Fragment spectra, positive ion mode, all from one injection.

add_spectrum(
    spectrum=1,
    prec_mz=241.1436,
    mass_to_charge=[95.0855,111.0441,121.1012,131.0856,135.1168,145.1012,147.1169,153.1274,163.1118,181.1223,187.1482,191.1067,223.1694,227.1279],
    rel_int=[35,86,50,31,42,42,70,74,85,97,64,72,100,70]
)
Composition C13H21O4+; not identified further. RT 9.1 min.
Peak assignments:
m/z 227.1279 C12H19O4+ loss of CH2
m/z 191.1067 C12H15O2+ loss of CH6O2
m/z 181.1223 C11H17O2+ loss of C2H4O2
m/z 163.1118 C11H15O+ loss of C2H6O3
m/z 153.1274 C10H17O+ loss of C3H4O3
m/z 147.1169 C11H15+ loss of C2H6O4
m/z 145.1012 C11H13+ loss of C2H8O4
m/z 135.1168 C10H15+ loss of C3H6O4
m/z 131.0856 C10H11+ loss of C3H10O4
m/z 121.1012 C9H13+ loss of C4H8O4
m/z 111.0441 C6H7O2+ loss of C7H14O2
m/z 95.0855 C7H11+ loss of C6H10O4
Ranked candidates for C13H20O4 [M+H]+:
methyl 7-(3-hydroxy-5-oxocyclopenten-1-yl)heptanoate, COC(=O)CCCCCCC1=CC(O)CC1=O: 0.09
methyl 7-(2,5-dioxocyclopentyl)heptanoate, COC(=O)CCCCCCC1C(=O)CCC1=O: 0.09
methyl 7-(2-methyl-5-oxo-2H-furan-4-yl)heptanoate, COC(=O)CCCCCCC1=CC(C)OC1=O: 0.04
methyl 7-(4-hydroxy-5-oxocyclopenten-1-yl)heptanoate, COC(=O)CCCCCCC1=CCC(O)C1=O: 0.04
something else: 0.74

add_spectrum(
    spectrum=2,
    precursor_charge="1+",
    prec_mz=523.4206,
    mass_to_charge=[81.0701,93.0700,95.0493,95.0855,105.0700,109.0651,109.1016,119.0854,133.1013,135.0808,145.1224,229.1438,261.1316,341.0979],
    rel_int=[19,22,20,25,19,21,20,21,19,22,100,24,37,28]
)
By mass alone: 145.1224 C8H17O2+, 135.0808 C9H11O+, 133.1013 C10H13+, 119.0854 C9H11+, 109.1016 C8H13+, 109.0651 C7H9O+, 105.0700 C8H9+, 95.0855 C7H11+, 95.0493 C6H7O+, 93.0700 C7H9+, 81.0701 C6H9+. Formula: undetermined. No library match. RT 9.2 min.

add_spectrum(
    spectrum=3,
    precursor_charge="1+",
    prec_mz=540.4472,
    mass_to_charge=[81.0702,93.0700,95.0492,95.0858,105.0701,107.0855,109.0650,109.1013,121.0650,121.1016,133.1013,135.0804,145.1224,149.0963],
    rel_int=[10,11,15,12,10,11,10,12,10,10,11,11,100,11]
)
Tentative composition C28H62NO8+. This spectrum alone may not be enough to confirm it. RT 9.2 min.
Peak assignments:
m/z 149.0963 C10H13O+
m/z 145.1224 C8H17O2+
m/z 135.0804 C9H11O+
m/z 133.1013 C10H13+
m/z 121.1016 C9H13+
m/z 121.0650 C8H9O+
m/z 109.1013 C8H13+
m/z 109.0650 C7H9O+
m/z 107.0855 C8H11+
m/z 105.0701 C8H9+
m/z 95.0858 C7H11+
m/z 95.0492 C6H7O+
m/z 93.0700 C7H9+
m/z 81.0702 C6H9+
Ranked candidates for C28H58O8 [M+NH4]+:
CCCCCCCCCCCCCCOCCOCCOCCOCCOCCOCCOCCO: 0.28
something else: 0.72

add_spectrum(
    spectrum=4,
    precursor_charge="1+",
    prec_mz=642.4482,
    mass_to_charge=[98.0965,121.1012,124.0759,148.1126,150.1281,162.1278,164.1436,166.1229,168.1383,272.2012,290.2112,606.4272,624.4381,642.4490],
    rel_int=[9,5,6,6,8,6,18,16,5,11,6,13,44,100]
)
Tentative composition C37H60N3O6+. RT 9.2 min.
Peak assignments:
m/z 642.4490 C37H60N3O6+ (precursor)
m/z 624.4381 C37H58N3O5+ loss of H2O
m/z 606.4272 C37H56N3O4+ loss of 2 H2O
m/z 290.2112 C18H28NO2+
m/z 272.2012 C18H26NO+
m/z 168.1383 C10H18NO+
m/z 166.1229 C10H16NO+
m/z 164.1436 C11H18N+
m/z 162.1278 C11H16N+
m/z 150.1281 C10H16N+
m/z 148.1126 C10H14N+
m/z 124.0759 C7H10NO+
m/z 121.1012 C9H13+
m/z 98.0965 C6H12N+

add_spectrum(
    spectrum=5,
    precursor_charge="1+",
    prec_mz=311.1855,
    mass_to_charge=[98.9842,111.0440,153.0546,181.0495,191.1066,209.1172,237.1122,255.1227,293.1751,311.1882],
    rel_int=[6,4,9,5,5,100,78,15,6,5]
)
C17H27O5+; most likely C17H26O5 as [M+H]+. No structure assigned. RT 9.2 min.
Peak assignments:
m/z 311.1882 C17H27O5+ (precursor)
m/z 293.1751 C17H25O4+ loss of H2O
m/z 255.1227 C13H19O5+ loss of C4H8
m/z 237.1122 C13H17O4+ loss of C4H10O
m/z 209.1172 C12H17O3+ loss of C5H10O2
m/z 191.1066 C12H15O2+ loss of C5H12O3
m/z 181.0495 C9H9O4+ loss of C8H18O
m/z 153.0546 C8H9O3+ loss of C9H18O2
m/z 111.0440 C6H7O2+

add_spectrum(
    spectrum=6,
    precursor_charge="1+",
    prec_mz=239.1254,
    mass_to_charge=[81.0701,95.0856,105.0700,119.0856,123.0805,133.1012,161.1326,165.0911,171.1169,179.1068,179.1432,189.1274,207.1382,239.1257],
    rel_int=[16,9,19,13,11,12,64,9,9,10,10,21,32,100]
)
Tentative composition C11H20NaO4+. RT 9.2 min.

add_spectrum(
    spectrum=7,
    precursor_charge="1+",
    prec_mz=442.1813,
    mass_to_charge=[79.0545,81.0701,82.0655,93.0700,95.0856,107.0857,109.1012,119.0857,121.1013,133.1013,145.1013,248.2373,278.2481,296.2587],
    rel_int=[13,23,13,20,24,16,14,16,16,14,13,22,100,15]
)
By mass alone: 145.1013 C11H13+, 133.1013 C10H13+, 121.1013 C9H13+, 119.0857 C9H11+, 109.1012 C8H13+, 107.0857 C8H11+, 95.0856 C7H11+, 93.0700 C7H9+, 82.0655 C5H8N+, 81.0701 C6H9+, 79.0545 C6H7+. Formula candidates: C21H33NO5PS+, score 0.15. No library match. RT 9.3 min.

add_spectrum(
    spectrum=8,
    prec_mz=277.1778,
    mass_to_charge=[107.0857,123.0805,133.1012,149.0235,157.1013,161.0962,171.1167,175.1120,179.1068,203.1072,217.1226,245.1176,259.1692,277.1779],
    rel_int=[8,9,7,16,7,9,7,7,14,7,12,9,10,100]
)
C15H26NaO3+; most likely C15H26O3 as [M+Na]+. No structure assigned. This scan alone may not settle the call. RT 9.3 min.
Peak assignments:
m/z 277.1779 C15H26NaO3+ (precursor)
m/z 179.1068 C11H15O2+ loss of C4H11NaO
m/z 175.1120 C12H15O+ loss of C3H11NaO2
m/z 171.1167 C13H15+ loss of C2H11NaO3
m/z 157.1013 C12H13+ loss of C3H13NaO3
m/z 133.1012 C10H13+ loss of C5H13NaO3
m/z 123.0805 C8H11O+ loss of C7H15NaO2
m/z 107.0857 C8H11+ loss of C7H15NaO3

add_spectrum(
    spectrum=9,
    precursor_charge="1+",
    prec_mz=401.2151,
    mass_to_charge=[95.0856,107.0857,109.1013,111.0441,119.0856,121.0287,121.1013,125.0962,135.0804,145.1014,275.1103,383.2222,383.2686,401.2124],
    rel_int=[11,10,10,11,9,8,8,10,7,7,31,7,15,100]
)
By mass alone: 145.1014 C11H13+, 135.0804 C9H11O+, 125.0962 C8H13O+, 121.1013 C9H13+, 119.0856 C9H11+, 111.0441 C6H7O2+, 109.1013 C8H13+, 107.0857 C8H11+, 95.0856 C7H11+. Formula: undetermined. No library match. RT 9.3 min.

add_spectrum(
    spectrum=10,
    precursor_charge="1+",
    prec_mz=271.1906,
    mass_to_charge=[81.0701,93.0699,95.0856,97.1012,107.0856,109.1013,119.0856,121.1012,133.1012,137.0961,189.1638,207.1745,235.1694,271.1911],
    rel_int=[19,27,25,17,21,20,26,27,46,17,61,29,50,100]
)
C15H27O4+; most likely C15H26O4 as [M+H]+. No structure assigned. Likely class: Fatty Acyls. RT 9.3 min.
Peak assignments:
m/z 271.1911 C15H27O4+ (precursor)
m/z 235.1694 C15H23O2+ loss of 2 H2O
m/z 207.1745 C14H23O+ loss of CH2O2 + H2O
m/z 189.1638 C14H21+ loss of CH6O4
m/z 137.0961 C9H13O+ loss of C6H14O3
m/z 133.1012 C10H13+ loss of C5H14O4
m/z 121.1012 C9H13+ loss of C6H14O4
m/z 119.0856 C9H11+ loss of C6H16O4
m/z 109.1013 C8H13+ loss of C7H14O4
m/z 107.0856 C8H11+ loss of C7H16O4
m/z 97.1012 C7H13+ loss of C8H14O4
m/z 95.0856 C7H11+ loss of C8H16O4
m/z 93.0699 C7H9+ loss of C8H18O4
m/z 81.0701 C6H9+ loss of C9H18O4

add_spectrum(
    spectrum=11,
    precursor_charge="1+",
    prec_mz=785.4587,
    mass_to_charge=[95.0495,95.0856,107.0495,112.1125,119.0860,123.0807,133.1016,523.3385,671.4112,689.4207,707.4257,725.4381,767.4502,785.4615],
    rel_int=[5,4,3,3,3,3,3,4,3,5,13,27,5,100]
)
Tentative composition C43H65N2O11+. RT 9.3 min.
Peak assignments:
m/z 785.4615 C43H65N2O11+ (precursor)
m/z 767.4502 C43H63N2O10+ loss of H2O
m/z 725.4381 C41H61N2O9+ loss of C2H4O2
m/z 707.4257 C41H59N2O8+ loss of C2H6O3
m/z 671.4112 C34H59N2O11+ loss of C9H6
m/z 523.3385 C28H47N2O7+
m/z 133.1016 C10H13+
m/z 123.0807 C8H11O+
m/z 119.0860 C9H11+
m/z 112.1125 C7H14N+
m/z 107.0495 C7H7O+
m/z 95.0856 C7H11+
m/z 95.0495 C6H7O+

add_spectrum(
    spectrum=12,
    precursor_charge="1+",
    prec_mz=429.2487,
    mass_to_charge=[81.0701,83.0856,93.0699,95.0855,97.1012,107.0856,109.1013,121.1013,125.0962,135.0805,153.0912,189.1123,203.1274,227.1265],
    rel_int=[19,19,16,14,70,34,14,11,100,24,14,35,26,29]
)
Tentative composition C22H37O8+. RT 9.4 min.
Peak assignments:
m/z 203.1274 C10H19O4+
m/z 189.1123 C9H17O4+
m/z 153.0912 C9H13O2+
m/z 135.0805 C9H11O+
m/z 125.0962 C8H13O+
m/z 121.1013 C9H13+
m/z 109.1013 C8H13+
m/z 107.0856 C8H11+
m/z 97.1012 C7H13+
m/z 95.0855 C7H11+
m/z 93.0699 C7H9+
m/z 83.0856 C6H11+
m/z 81.0701 C6H9+

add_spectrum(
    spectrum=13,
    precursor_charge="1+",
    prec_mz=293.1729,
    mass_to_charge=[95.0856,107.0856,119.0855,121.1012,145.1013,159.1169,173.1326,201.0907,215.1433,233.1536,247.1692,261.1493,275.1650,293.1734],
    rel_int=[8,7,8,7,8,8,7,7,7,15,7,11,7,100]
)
Tentative composition C15H26NaO4+. Another ion of the same compound would help confirm this. RT 9.4 min.
Peak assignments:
m/z 293.1734 C15H26NaO4+ (precursor)
m/z 233.1536 C15H21O2+ loss of H5NaO2
m/z 215.1433 C15H19O+ loss of H7NaO3
m/z 173.1326 C13H17+ loss of C2H9NaO4
m/z 159.1169 C12H15+ loss of C3H11NaO4
m/z 145.1013 C11H13+ loss of C4H13NaO4
m/z 121.1012 C9H13+ loss of C6H13NaO4
m/z 119.0855 C9H11+ loss of C6H15NaO4
m/z 107.0856 C8H11+ loss of C7H15NaO4
m/z 95.0856 C7H11+ loss of C8H15NaO4

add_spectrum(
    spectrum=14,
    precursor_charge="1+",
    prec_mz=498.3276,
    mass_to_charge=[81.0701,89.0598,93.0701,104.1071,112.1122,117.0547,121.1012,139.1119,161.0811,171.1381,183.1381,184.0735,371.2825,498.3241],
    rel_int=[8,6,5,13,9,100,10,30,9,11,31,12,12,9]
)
C23H48NO10+; most likely C23H44O10 as [M+NH4]+. No structure assigned. This scan alone may not settle the call. RT 9.4 min.
Peak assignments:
m/z 498.3241 C23H48NO10+ (precursor)
m/z 184.0735 C9H12O4+•
m/z 183.1381 C11H19O2+
m/z 171.1381 C10H19O2+
m/z 161.0811 C7H13O4+
m/z 139.1119 C9H15O+
m/z 121.1012 C9H13+
m/z 117.0547 C5H9O3+
m/z 93.0701 C7H9+
m/z 89.0598 C4H9O2+
m/z 81.0701 C6H9+

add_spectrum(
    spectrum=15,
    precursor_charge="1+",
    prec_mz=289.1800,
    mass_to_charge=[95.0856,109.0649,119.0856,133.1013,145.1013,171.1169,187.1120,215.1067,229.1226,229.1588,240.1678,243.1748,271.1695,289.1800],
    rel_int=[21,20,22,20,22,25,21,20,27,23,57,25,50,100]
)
Composition C18H25O3+; not identified further. RT 9.4 min.
Peak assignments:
m/z 289.1800 C18H25O3+ (precursor)
m/z 271.1695 C18H23O2+ loss of H2O
m/z 243.1748 C17H23O+ loss of CH2O2
m/z 229.1588 C16H21O+ loss of C2H4O2
m/z 229.1226 C15H17O2+ loss of C3H8O
m/z 215.1067 C14H15O2+ loss of C4H10O
m/z 187.1120 C13H15O+ loss of C5H10O2
m/z 171.1169 C13H15+ loss of C5H10O3
m/z 145.1013 C11H13+ loss of C7H12O3
m/z 133.1013 C10H13+ loss of C8H12O3
m/z 119.0856 C9H11+ loss of C9H14O3
m/z 109.0649 C7H9O+ loss of C11H16O2
m/z 95.0856 C7H11+ loss of C11H14O3

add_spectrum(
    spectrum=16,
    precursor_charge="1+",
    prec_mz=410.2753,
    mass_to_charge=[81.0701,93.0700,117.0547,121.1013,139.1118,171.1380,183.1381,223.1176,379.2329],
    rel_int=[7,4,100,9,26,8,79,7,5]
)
C19H40NO8+; most likely C19H36O8 as [M+NH4]+. No structure assigned. RT 9.5 min.
Peak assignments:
m/z 379.2329 C18H35O8+ loss of CH5N
m/z 223.1176 C9H19O6+ loss of C10H21NO2
m/z 183.1381 C11H19O2+
m/z 171.1380 C10H19O2+
m/z 139.1118 C9H15O+
m/z 121.1013 C9H13+
m/z 117.0547 C5H9O3+
m/z 93.0700 C7H9+
m/z 81.0701 C6H9+

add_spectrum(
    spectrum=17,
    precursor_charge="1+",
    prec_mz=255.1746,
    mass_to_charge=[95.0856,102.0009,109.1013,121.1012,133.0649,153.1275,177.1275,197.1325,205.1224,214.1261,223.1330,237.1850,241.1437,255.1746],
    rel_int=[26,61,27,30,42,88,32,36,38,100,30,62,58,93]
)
Composition C18H23O+; not identified further. RT 9.5 min.
Peak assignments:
m/z 255.1746 C18H23O+ (precursor)
m/z 197.1325 C15H17+ loss of C3H6O
m/z 177.1275 C12H17O+ loss of C6H6
m/z 153.1275 C10H17O+ loss of C8H6
m/z 133.0649 C9H9O+ loss of C9H14
m/z 121.1012 C9H13+ loss of C9H10O
m/z 109.1013 C8H13+ loss of C10H10O
m/z 95.0856 C7H11+ loss of C11H12O

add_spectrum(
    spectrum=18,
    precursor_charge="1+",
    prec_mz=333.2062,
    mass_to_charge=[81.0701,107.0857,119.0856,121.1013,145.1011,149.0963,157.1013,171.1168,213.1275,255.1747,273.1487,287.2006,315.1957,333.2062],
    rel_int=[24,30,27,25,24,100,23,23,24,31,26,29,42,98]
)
Composition C20H29O4+; not identified further. This scan alone may not settle the call. RT 9.5 min.
Peak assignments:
m/z 333.2062 C20H29O4+ (precursor)
m/z 315.1957 C20H27O3+ loss of H2O
m/z 287.2006 C19H27O2+ loss of CH2O2
m/z 273.1487 C17H21O3+ loss of C3H8O
m/z 255.1747 C18H23O+ loss of C2H6O3
m/z 213.1275 C15H17O+ loss of C5H12O3
m/z 171.1168 C13H15+ loss of C7H14O4
m/z 157.1013 C12H13+ loss of C8H16O4
m/z 149.0963 C10H13O+ loss of C10H16O3
m/z 145.1011 C11H13+ loss of C9H16O4
m/z 121.1013 C9H13+
m/z 119.0856 C9H11+
m/z 107.0857 C8H11+
m/z 81.0701 C6H9+

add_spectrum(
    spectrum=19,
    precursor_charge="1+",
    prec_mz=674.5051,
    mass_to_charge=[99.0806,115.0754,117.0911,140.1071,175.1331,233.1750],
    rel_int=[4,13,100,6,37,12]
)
Likely PPG (11), CC(O)COC(C)COC(C)COC(C)COC(C)COC(C)COC(C)COC(C)COC(C)COC(C)COC(C)CO (C33H68O12, [M+NH4]+). Likely class: Organooxygen compounds. RT 9.5 min.
Peak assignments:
m/z 233.1750 C12H25O4+
m/z 175.1331 C9H19O3+
m/z 117.0911 C6H13O2+
m/z 115.0754 C6H11O2+
m/z 99.0806 C6H11O+
Ranked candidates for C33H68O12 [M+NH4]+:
PPG (11), CC(O)COC(C)COC(C)COC(C)COC(C)COC(C)COC(C)COC(C)COC(C)COC(C)COC(C)CO: 0.71
something else: 0.29

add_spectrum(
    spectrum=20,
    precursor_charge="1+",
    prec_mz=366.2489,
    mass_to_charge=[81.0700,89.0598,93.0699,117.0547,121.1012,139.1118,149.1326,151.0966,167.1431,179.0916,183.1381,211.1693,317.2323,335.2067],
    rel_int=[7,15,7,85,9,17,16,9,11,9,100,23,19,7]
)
C17H36NO7+; most likely C17H32O7 as [M+NH4]+. No structure assigned. Likely class: Carboxylic acids and derivatives. This scan alone may not settle the call. RT 9.5 min.
Peak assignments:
m/z 335.2067 C16H31O7+ loss of CH5N
m/z 183.1381 C11H19O2+ loss of C6H17NO5
m/z 179.0916 C7H15O5+ loss of C10H21NO2
m/z 167.1431 C11H19O+ loss of C6H17NO6
m/z 151.0966 C6H15O4+
m/z 149.1326 C11H17+
m/z 139.1118 C9H15O+
m/z 121.1012 C9H13+
m/z 117.0547 C5H9O3+
m/z 93.0699 C7H9+
m/z 89.0598 C4H9O2+
m/z 81.0700 C6H9+

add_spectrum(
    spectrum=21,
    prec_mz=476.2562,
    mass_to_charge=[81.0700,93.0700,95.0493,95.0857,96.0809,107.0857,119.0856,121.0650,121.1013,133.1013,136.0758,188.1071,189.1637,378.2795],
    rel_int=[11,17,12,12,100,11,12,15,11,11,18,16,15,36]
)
Precursor loses H3PO4 to 378.2795. By mass alone: 136.0758 C8H10NO+, 133.1013 C10H13+, 121.1013 C9H13+, 121.0650 C8H9O+, 119.0856 C9H11+, 107.0857 C8H11+, 96.0809 C6H10N+, 95.0857 C7H11+, 95.0493 C6H7O+, 93.0700 C7H9+, 81.0700 C6H9+. Often a marker: 136.0758 (tyrosine immonium); isomers are possible. Formula candidates: C26H39NO5P+, score 0.34. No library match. RT 9.5 min.

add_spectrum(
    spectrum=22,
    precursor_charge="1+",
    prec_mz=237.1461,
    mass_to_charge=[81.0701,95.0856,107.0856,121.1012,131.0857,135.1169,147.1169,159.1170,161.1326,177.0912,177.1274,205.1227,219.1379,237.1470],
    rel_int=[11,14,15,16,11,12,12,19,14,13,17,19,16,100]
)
Tentative composition C12H22NaO3+. This scan alone may not settle the call. RT 9.5 min.
Peak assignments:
m/z 237.1470 C12H22NaO3+ (precursor)
m/z 177.1274 C12H17O+ loss of H5NaO2
m/z 161.1326 C12H17+ loss of H5NaO3
m/z 159.1170 C12H15+ loss of H7NaO3
m/z 147.1169 C11H15+ loss of CH7NaO3
m/z 135.1169 C10H15+ loss of C2H7NaO3
m/z 131.0857 C10H11+ loss of C2H11NaO3
m/z 121.1012 C9H13+ loss of C3H9NaO3
m/z 107.0856 C8H11+ loss of C4H11NaO3
m/z 95.0856 C7H11+ loss of C5H11NaO3
m/z 81.0701 C6H9+ loss of C6H13NaO3

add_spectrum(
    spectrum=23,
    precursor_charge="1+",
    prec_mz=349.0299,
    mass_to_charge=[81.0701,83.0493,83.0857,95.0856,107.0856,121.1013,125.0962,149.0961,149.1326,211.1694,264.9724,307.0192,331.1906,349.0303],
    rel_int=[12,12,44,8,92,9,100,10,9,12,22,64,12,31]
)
Precursor loses C2H2O to 307.0192. By mass alone: 125.0962 C8H13O+, 121.1013 C9H13+, 107.0856 C8H11+, 95.0856 C7H11+, 83.0857 C6H11+, 83.0493 C5H7O+, 81.0701 C6H9+. Formula candidates: C17H14ClO4S+, score 0.17. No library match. RT 9.5 min.

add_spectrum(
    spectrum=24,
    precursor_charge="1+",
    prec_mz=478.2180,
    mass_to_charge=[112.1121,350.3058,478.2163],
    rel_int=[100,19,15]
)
By mass alone: 112.1121 C7H14N+. Formula candidates: C23H32N3O8+, score 0.13. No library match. RT 9.5 min.

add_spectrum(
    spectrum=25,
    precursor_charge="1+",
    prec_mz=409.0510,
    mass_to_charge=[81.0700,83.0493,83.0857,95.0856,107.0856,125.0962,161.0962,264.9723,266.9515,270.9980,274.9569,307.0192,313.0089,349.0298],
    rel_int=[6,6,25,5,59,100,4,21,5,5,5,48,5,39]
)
Precursor loses C2H4O2 to 349.0298. By mass alone: 125.0962 C8H13O+, 107.0856 C8H11+, 83.0857 C6H11+, 83.0493 C5H7O+, 81.0700 C6H9+. Formula candidates: C12H19NaO12P+, score 0.23; C19H18ClO6S+, score 0.09. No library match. RT 9.6 min.

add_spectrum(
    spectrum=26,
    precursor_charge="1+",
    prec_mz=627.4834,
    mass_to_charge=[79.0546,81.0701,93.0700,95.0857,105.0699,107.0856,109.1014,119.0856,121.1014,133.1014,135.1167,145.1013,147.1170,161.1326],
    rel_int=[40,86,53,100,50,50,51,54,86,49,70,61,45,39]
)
C36H67O8+; most likely C36H66O8 as [M+H]+. No structure assigned. RT 9.6 min.
Peak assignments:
m/z 161.1326 C12H17+
m/z 147.1170 C11H15+
m/z 145.1013 C11H13+
m/z 135.1167 C10H15+
m/z 133.1014 C10H13+
m/z 121.1014 C9H13+
m/z 119.0856 C9H11+
m/z 109.1014 C8H13+
m/z 107.0856 C8H11+
m/z 105.0699 C8H9+
m/z 95.0857 C7H11+
m/z 93.0700 C7H9+
m/z 81.0701 C6H9+
m/z 79.0546 C6H7+

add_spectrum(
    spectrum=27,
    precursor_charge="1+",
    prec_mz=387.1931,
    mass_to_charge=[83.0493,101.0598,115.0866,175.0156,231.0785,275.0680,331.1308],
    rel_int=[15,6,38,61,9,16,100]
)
Tentative composition C21H27N2O5+. This scan alone may not settle the call. RT 9.6 min.

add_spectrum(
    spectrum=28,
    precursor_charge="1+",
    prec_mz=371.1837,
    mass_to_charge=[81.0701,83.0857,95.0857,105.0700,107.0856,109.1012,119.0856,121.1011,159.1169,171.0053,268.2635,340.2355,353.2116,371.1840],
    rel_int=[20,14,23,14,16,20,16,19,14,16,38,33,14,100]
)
Tentative composition C20H28NaO5+. Another ion of the same compound would help confirm this. RT 9.6 min.
Peak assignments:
m/z 371.1840 C20H28NaO5+ (precursor)
m/z 159.1169 C12H15+
m/z 121.1011 C9H13+
m/z 119.0856 C9H11+
m/z 109.1012 C8H13+
m/z 107.0856 C8H11+
m/z 105.0700 C8H9+
m/z 95.0857 C7H11+
m/z 83.0857 C6H11+
m/z 81.0701 C6H9+

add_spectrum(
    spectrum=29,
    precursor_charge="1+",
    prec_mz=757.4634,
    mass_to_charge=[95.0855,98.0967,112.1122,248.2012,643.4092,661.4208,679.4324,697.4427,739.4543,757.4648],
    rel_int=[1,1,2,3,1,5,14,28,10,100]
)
C42H65N2O10+; most likely C42H64N2O10 as [M+H]+. No structure assigned. RT 9.6 min.
Peak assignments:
m/z 757.4648 C42H65N2O10+ (precursor)
m/z 739.4543 C42H63N2O9+ loss of H2O
m/z 697.4427 C40H61N2O8+ loss of C2H4O2
m/z 679.4324 C40H59N2O7+ loss of C2H6O3
m/z 661.4208 C40H57N2O6+ loss of C2H8O4
m/z 643.4092 C40H55N2O5+ loss of C2H10O5
m/z 248.2012 C16H26NO+
m/z 112.1122 C7H14N+
m/z 98.0967 C6H12N+
m/z 95.0855 C7H11+
Ranked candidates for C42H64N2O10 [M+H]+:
CNCCNCC1(O)C2OC(=O)C=C2C2C(CC3(O)C2(C)CCC2C3(O)CC3CC(C(C)C4CCCC4)CCC4C(O)CCC2(C=O)C34OC(C)=O)C1O (in silico): 0.05
CNCCNCC1(O)C2OC(=O)C=C2C2C(CC3(OC(C)=O)C2(C)CCC2C3(O)CC3CC(C(C)C4CCCC4)CCC4C(O)CCC2(C=O)C34O)C1O (in silico): 0.03
CNCCNCC1(O)C2OC(=O)C=C2C2C(CC3(O)C2(C)CCC2C3(O)CC3CC(C(C)C4CCCC4)CCC4C(OC(C)=O)CCC2(C=O)C34O)C1O (in silico): 0.03
something else: 0.89

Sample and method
Source given for the study: environmental samples
Acquired on: Q Exactive
Preparation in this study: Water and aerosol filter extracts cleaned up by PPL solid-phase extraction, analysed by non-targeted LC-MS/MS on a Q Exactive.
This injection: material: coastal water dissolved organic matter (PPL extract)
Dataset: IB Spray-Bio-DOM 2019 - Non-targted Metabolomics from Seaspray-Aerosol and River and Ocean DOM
